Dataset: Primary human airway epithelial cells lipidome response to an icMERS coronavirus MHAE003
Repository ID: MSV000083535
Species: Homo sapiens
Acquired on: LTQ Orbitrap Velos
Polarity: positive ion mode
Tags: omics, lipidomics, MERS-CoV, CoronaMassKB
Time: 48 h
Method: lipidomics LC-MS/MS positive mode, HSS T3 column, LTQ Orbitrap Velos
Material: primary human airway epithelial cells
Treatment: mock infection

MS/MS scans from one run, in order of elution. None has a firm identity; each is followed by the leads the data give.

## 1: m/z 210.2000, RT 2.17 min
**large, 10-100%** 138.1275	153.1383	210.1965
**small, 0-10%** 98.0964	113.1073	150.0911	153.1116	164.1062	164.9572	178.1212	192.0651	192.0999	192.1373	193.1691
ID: Formula: undetermined. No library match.

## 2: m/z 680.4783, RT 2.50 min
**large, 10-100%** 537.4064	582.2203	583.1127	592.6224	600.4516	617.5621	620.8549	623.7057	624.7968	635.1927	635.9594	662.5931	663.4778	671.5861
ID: Best ion formula, uncertain: C42H67NO4P+. Another ion of the same compound would help confirm this. Some main peaks are unassigned, so the spectrum may be mixed.

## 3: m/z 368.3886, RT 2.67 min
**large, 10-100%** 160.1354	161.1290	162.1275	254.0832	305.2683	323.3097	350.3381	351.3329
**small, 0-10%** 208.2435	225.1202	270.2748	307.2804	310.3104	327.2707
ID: Best ion formula, uncertain: C24H50NO+. This scan alone may not settle the call. Some main peaks are unassigned, so the spectrum may be mixed.

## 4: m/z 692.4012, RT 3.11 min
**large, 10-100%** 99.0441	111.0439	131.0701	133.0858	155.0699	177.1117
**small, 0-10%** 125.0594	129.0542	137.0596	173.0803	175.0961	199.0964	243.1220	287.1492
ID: Best ion formula, uncertain: C30H62NO16+.
Annotated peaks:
  287.1492 C14H23O6+
  243.1220 C12H19O5+
  199.0964 C10H15O4+
  177.1117 C8H17O4+
  175.0961 C8H15O4+
  173.0803 C8H13O4+
  155.0699 C8H11O3+
  137.0596 C8H9O2+
  133.0858 C6H13O3+
  131.0701 C6H11O3+
  129.0542 C6H9O3+
  125.0594 C7H9O2+
  111.0439 C6H7O2+
  99.0441 C5H7O2+

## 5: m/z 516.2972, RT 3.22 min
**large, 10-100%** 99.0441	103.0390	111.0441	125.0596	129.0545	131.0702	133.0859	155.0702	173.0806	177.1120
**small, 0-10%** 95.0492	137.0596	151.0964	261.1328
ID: Likely formula C22H42O12 ([M+NH4]+, ion C22H46NO12+).
Chance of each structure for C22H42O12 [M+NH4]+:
  OCCOCCOCCOCCOC1COC2C(OCCOCCOCCOCCO)COC12: 11%
  O=C(CCCCC(=O)OCCOCCOCCOCCO)OCCOCCOCCOCCO: 5%
  none of these: 84%
Annotated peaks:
  261.1328 C12H21O6+
  177.1120 C8H17O4+
  173.0806 C8H13O4+
  155.0702 C8H11O3+
  151.0964 C6H15O4+
  137.0596 C8H9O2+
  133.0859 C6H13O3+
  131.0702 C6H11O3+
  129.0545 C6H9O3+
  125.0596 C7H9O2+
  111.0441 C6H7O2+
  103.0390 C4H7O3+
  99.0441 C5H7O2+
  95.0492 C6H7O+

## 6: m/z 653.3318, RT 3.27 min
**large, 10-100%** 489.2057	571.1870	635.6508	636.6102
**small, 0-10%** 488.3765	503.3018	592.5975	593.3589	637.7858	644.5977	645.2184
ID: Best ion formula, uncertain: C28H54NaO15+. Another ion of the same compound would help confirm this.

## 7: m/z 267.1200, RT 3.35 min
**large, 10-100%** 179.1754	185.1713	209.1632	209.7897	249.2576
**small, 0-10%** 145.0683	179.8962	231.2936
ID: The ion is C12H20NaO5+. This scan alone may not settle the call. Some main peaks are unassigned, so the spectrum may be mixed.

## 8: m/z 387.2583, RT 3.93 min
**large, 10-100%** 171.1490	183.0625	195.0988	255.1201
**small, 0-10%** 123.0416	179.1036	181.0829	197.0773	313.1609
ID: Tentative formulas, best first: C18H35N4O5+, score 0.08. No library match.

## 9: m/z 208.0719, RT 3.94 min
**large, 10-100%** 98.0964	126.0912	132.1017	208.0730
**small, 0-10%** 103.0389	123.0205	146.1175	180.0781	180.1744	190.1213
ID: Tentative formulas, best first: C7H15NO4P+, score 0.61. If C7H15NO4P+: peaks explained: 180.0781 C6H15NO3P+, 126.0912 C7H12NO+, 98.0964 C6H12N+. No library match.

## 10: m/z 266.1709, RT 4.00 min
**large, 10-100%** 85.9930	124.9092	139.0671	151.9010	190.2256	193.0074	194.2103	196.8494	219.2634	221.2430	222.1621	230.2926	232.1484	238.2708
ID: The ion is C13H25NNaO3+. Another ion of the same compound would help confirm this. Some main peaks are unassigned, so the spectrum may be mixed.

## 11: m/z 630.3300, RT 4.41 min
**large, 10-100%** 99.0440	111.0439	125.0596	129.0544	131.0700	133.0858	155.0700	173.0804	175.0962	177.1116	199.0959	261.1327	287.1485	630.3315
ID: Tentative formulas, best first: C27H52NO15+, score 0.46. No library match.

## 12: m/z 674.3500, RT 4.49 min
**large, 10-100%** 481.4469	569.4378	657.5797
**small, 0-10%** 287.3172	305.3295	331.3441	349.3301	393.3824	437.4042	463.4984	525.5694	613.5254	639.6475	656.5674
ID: Best ion formula, uncertain: C34H53NNaO11+. This scan alone may not settle the call. Some main peaks are unassigned, so the spectrum may be mixed.

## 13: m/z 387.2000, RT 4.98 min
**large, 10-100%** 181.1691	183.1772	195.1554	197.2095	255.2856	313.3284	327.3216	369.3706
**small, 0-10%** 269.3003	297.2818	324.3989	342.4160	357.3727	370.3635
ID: Best ion formula, uncertain: C17H32NaO8+. This scan alone may not settle the call. Some main peaks are unassigned, so the spectrum may be mixed.

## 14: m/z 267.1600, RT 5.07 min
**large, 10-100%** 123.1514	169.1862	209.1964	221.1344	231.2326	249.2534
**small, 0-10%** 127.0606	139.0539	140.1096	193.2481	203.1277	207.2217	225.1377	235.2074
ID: The ion is C15H23O4+. This scan alone may not settle the call. Some main peaks are unassigned, so the spectrum may be mixed.

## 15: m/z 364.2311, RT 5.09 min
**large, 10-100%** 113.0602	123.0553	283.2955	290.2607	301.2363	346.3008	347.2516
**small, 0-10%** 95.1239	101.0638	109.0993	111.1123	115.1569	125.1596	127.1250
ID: The ion is C17H34NO7+. This scan alone may not settle the call. Some main peaks are unassigned, so the spectrum may be mixed.

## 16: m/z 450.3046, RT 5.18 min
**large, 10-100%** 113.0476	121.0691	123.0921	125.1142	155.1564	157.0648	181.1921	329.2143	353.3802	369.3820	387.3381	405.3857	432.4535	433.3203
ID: Fragments with one fitting formula: 123.0921 C7H11N2+. Formula: undetermined. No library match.

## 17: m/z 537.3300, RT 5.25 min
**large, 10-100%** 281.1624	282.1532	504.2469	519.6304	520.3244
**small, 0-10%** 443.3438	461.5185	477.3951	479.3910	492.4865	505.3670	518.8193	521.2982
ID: Reads as siloxane background ion. This scan alone may not settle the call.

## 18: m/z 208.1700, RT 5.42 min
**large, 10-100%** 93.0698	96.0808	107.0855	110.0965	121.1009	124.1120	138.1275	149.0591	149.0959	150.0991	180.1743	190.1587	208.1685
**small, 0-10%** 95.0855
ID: Best ion formula, uncertain: C13H22NO+.
Annotated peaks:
  208.1685 precursor
  190.1587 C13H20N+ (loss of H2O)
  180.1743 C12H22N+ (loss of CO)
  149.0959 C10H13O+ (loss of C3H9N)
  138.1275 C9H16N+ (loss of C4H6O)
  124.1120 C8H14N+ (loss of C5H8O)
  121.1009 C9H13+ (loss of C4H9NO)
  110.0965 C7H12N+ (loss of C6H10O)
  107.0855 C8H11+ (loss of C5H11NO)
  96.0808 C6H10N+ (loss of C7H12O)
  95.0855 C7H11+ (loss of C6H11NO)
  93.0698 C7H9+ (loss of C6H13NO)

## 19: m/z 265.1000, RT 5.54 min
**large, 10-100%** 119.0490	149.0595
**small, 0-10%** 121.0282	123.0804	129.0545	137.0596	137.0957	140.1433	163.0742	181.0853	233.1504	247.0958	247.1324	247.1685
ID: Best ion formula, uncertain: C13H17N2O2S+.
Annotated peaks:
  163.0742 C10H11O2+ (loss of C3H6N2S)
  149.0595 C9H9O2+ (loss of C4H8N2S)
  137.0596 C8H9O2+ (loss of C5H8N2S)
  123.0804 C8H11O+ (loss of C5H6N2OS)
  121.0282 C7H5O2+ (loss of C6H12N2S)
  119.0490 C8H7O+ (loss of C5H10N2OS)

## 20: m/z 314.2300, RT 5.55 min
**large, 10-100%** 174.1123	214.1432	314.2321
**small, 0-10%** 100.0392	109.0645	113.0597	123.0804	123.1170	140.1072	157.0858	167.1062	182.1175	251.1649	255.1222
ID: Fragments with one fitting formula: 100.0392 C4H6NO2+. Tentative formulas, best first: C17H32NO4+, score 0.39. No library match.

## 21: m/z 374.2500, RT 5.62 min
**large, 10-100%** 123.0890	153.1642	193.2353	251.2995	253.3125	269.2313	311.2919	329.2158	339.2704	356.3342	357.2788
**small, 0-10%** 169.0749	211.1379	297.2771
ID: Fragments with one fitting formula: 153.1642 C11H21+. Formula: undetermined. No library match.

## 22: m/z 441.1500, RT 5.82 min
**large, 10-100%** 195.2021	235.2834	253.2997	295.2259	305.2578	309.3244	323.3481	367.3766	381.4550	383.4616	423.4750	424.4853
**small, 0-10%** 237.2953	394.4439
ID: The ion is C22H26NaO8+. This scan alone may not settle the call.

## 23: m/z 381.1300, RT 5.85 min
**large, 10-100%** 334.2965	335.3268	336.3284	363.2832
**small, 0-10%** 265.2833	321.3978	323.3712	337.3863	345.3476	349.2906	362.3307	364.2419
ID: Best ion formula, uncertain: C20H22NaO6+. Another ion of the same compound would help confirm this. Some main peaks are unassigned, so the spectrum may be mixed.

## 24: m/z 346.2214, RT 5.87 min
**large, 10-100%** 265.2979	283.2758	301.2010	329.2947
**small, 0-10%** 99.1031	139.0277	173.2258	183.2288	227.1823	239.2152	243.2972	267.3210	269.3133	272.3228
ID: Best ion formula, uncertain: C17H32NO6+. This scan alone may not settle the call.

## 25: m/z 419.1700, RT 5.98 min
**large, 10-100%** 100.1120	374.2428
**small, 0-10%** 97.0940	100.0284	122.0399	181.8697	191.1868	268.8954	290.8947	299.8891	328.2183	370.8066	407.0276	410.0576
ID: Best ion formula, uncertain: C22H27O8+. Another ion of the same compound would help confirm this. Some main peaks are unassigned, so the spectrum may be mixed.

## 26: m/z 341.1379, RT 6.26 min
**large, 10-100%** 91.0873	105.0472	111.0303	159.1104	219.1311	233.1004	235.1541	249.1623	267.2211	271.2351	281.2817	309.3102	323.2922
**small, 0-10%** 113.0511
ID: The ion is C20H21O5+. This scan alone may not settle the call. Some main peaks are unassigned, so the spectrum may be mixed.

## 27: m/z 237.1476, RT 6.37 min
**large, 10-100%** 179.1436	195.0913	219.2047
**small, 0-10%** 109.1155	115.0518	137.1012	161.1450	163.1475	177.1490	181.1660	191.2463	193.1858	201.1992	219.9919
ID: Best ion formula, uncertain: C14H21O3+. This scan alone may not settle the call. Some main peaks are unassigned, so the spectrum may be mixed.

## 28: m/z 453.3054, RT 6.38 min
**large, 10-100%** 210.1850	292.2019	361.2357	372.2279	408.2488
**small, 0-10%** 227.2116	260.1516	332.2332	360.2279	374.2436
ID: Losses from the precursor: C2H7N to 408.2488. Tentative formulas, best first: C23H41N4O5+, score 0.11. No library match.

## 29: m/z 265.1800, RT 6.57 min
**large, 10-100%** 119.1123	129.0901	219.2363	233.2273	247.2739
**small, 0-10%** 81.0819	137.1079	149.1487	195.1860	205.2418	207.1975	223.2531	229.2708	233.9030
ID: The ion is C16H25O3+. This scan alone may not settle the call. Some main peaks are unassigned, so the spectrum may be mixed.
